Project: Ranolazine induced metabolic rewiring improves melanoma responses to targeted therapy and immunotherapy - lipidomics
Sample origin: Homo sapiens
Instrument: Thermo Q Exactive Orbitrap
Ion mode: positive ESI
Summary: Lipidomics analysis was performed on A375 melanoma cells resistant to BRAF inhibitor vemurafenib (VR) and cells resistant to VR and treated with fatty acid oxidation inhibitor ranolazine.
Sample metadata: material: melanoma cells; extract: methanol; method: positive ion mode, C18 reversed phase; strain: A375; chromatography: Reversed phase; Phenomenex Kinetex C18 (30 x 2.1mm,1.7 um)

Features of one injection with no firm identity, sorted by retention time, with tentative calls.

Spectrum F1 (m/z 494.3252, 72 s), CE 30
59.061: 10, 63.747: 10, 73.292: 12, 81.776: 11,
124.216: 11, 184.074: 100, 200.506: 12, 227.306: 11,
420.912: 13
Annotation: Tentatively the lipid LPC 16:1 (C24H48NO7P, [M+H]+). Estimated probability 0.52.
Assigned peaks: 184.074 C5H15NO4P+

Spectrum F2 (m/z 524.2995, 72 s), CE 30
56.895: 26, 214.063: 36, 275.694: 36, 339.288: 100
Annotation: Best ion formula, uncertain: C24H47NO9P+.

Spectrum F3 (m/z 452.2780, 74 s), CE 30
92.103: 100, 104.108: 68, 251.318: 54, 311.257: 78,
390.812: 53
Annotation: Best ion formula, uncertain: C21H43NO7P+.

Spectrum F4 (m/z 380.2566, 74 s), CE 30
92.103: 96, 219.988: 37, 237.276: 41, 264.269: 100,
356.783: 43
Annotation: Best ion formula, uncertain: C18H39NO5P+. Much of the strong signal is not assigned to this ion.

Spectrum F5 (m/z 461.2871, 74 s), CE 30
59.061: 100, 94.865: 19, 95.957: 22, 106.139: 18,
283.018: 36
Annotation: Best ion formula, uncertain: C22H46KO7+. Another ion of the same compound would help confirm this. Much of the strong signal is not assigned to this ion.

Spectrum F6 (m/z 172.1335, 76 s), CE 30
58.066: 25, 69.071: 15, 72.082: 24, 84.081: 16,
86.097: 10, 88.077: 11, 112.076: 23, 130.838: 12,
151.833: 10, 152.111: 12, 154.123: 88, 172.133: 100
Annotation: C9H18NO2+; most likely C9H17NO2 as [M+H]+. No structure assigned. Estimated probability 0.74.
Assigned peaks: 172.133 C9H18NO2+ precursor; 154.123 C9H16NO+; 112.076 C6H10NO+; 88.077 C4H10NO+; 86.097 C5H12N+; 84.081 C5H10N+; 72.082 C4H10N+; 69.071 C5H9+; 58.066 C3H8N+

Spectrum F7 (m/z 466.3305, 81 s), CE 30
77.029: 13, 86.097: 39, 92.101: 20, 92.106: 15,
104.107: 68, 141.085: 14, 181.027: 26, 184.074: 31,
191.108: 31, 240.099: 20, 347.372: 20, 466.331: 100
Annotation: Tentatively the lipid LPC O-15:1 (C23H48NO6P, [M+H]+). Estimated probability 0.51.
Assigned peaks: 466.331 C23H49NO6P+ precursor; 191.108 C12H15O2+; 184.074 C5H15NO4P+; 181.027 C5H10O5P+; 104.107 C5H14NO+; 86.097 C5H12N+

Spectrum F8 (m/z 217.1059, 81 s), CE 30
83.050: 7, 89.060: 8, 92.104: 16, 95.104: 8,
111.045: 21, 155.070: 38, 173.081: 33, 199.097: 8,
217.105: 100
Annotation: By mass alone: 111.045 C6H7O2+, 89.060 C4H9O2+, 83.050 C5H7O+. Possible markers: 89.060 (polyethylene glycol unit). Formula: undetermined. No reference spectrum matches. The spectrum may be mixed.

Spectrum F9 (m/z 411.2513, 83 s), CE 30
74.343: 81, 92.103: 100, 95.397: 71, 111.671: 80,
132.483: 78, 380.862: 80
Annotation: Ion formula C21H40KO5+; adduct and structure open. Another ion of the same compound would help confirm this. Much of the strong signal is not assigned to this ion.

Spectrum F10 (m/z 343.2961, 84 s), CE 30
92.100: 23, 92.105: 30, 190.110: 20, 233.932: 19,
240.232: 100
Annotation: Best ion formula, uncertain: C19H39N2O3+. The spectrum may be mixed.

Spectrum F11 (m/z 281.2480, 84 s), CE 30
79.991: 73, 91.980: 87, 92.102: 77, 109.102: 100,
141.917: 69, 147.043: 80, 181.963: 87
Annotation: Best ion formula, uncertain: C18H33O2+. May be an in-source fragment. Much of the strong signal is not assigned to this ion. The spectrum may be mixed.

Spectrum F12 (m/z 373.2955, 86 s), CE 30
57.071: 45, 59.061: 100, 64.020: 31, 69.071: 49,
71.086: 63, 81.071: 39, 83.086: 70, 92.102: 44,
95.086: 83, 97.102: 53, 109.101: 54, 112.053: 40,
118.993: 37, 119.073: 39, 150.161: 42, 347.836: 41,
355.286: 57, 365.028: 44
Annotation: Ion formula C21H41O5+; adduct and structure open. Estimated probability 0.94.
Assigned peaks: 355.286 C21H39O4+; 109.101 C8H13+; 97.102 C7H13+; 95.086 C7H11+; 83.086 C6H11+; 81.071 C6H9+; 71.086 C5H11+; 69.071 C5H9+; 57.071 C4H9+

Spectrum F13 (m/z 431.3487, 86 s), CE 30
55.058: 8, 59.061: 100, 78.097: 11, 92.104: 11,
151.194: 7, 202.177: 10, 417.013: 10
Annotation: Best ion formula, uncertain: C23H47N2O5+. Another ion of the same compound would help confirm this. Estimated probability 0.77.
Assigned peaks: 59.061 C2H7N2+

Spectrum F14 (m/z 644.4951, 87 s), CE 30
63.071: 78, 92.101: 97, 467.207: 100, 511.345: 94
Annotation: Best ion formula, uncertain: C32H70NO11+. This scan alone may not settle the call. Much of the strong signal is not assigned to this ion.

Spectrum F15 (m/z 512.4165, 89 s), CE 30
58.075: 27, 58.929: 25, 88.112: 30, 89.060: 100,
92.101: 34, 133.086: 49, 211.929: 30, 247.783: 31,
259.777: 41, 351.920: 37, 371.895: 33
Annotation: Best ion formula, uncertain: C26H58NO8+. Much of the strong signal is not assigned to this ion.

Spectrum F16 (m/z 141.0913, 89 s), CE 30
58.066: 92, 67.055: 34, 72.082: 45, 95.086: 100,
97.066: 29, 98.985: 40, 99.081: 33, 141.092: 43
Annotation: C8H13O2+; most likely C8H12O2 as [M+H]+. No structure assigned. Estimated probability 0.71. The spectrum may be mixed.
Assigned peaks: 141.092 C8H13O2+ precursor; 99.081 C6H11O+; 97.066 C6H9O+; 95.086 C7H11+; 67.055 C5H7+
